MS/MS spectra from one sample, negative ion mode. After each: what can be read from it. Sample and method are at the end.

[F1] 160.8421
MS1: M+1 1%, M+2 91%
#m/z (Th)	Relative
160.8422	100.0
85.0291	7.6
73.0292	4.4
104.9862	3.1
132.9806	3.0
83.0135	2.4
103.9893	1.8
No annotation. RT 7.6 min. CE 40.

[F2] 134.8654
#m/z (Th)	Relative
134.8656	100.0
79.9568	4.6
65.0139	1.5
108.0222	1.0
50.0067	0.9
Likely inorganic or metal-containing ion. (p = 0.80). RT 7.6 min. CE 40.

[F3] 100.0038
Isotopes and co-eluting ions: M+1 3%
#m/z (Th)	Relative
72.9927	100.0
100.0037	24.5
C3H2NO3-; most likely C3H3NO3 as [M-H]-. No structure assigned. A better scan would help confirm this. (p = 0.72). RT 7.6 min. CE 40.
Chance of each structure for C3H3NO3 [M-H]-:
  4-hydroxy-2H-1,2-oxazol-5-one, O=c1o[nH]cc1O, p=0.08
  2-cyano-2-hydroxyacetic acid, N#CC(O)C(=O)O (in silico), p=0.05
  1,3-oxazole-4,5-diol, Oc1ncoc1O, p=0.03
  something else, p=0.84
Assigned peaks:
  72.9927: C2HO3-
  100.0037: C3H2NO3- precursor

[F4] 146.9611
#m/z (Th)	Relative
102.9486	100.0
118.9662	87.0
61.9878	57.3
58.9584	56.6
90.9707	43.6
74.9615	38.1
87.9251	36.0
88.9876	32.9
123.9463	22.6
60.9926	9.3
Likely inorganic or metal-containing ion. (p = 0.80) The spectrum may be mixed. RT 7.6 min. CE 40.

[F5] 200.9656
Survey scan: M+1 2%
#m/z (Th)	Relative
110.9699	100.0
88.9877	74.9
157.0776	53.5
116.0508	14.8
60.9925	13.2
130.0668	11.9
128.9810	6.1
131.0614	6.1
Likely inorganic or metal-containing ion. A better scan would help confirm this. (p = 0.78). RT 7.6 min. CE 40.

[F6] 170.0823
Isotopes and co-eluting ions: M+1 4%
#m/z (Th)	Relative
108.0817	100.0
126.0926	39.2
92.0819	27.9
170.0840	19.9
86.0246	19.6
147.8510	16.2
C8H12NO3-; most likely C8H13NO3 as [M-H]-. No structure assigned. (p = 0.73). RT 7.6 min. CE 40.
Chance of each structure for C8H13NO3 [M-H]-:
  2-hexenoylglycine, CCCC=CC(=O)C(N)C(=O)O, p=0.10
  O=C(O)C1C(O)CN2CCCC12 (in silico), p=0.06
  something else, p=0.84
Assigned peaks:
  86.0246: C3H4NO2-
  108.0817: C7H10N-
  126.0926: C7H12NO-
  170.0840: C8H12NO3- precursor

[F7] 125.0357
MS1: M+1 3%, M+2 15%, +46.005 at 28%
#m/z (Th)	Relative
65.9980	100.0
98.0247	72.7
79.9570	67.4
C5H5N2O2-; most likely C5H6N2O2 as [M-H]-. No structure assigned. (p = 0.84). RT 7.6 min. CE 40.
Assigned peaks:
  65.9980: C3NO-
  98.0247: C4H4NO2-

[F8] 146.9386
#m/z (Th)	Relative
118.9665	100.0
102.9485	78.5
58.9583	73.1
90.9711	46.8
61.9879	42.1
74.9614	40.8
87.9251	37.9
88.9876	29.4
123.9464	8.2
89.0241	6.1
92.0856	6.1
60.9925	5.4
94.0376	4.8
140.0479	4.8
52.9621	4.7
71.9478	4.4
Likely inorganic or metal-containing ion. (p = 0.80) The spectrum may be mixed. RT 7.6 min. CE 40.

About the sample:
Species: Canis lupus familiaris
Instrument: Thermo Q Exactive Orbitrap
Study design: Serum metabolomes of diabetic dogs were compared with breed-matched healthy control dogs to test whether they resemble human type 1 diabetes. Untargeted LC-MS was run in positive and negative ion modes.
Material: serum
This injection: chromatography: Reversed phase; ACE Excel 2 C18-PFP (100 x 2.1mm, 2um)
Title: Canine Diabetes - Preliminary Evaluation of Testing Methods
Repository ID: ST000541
